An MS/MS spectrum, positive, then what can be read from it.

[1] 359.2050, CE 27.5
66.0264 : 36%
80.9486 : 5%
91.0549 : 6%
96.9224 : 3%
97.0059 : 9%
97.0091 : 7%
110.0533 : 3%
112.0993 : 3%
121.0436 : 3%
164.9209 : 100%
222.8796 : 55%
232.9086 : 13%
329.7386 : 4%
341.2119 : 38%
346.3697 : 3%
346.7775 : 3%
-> Ion formula probably C21H28NO4+. What was isolated is the M+1 isotope of that ion. The spectrum may be mixed. Eluted at 4.2 min.

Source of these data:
Sample origin: Homo sapiens
MS platform: Thermo Q Exactive Orbitrap
This injection: method: ACN phase; reversed phase C18; positive mode; treatment: adipogenic differentiation cocktail; material: Adipocyte spheroids; extract: ACN phase; time: day 19; strain: TERT-hWA
Dataset: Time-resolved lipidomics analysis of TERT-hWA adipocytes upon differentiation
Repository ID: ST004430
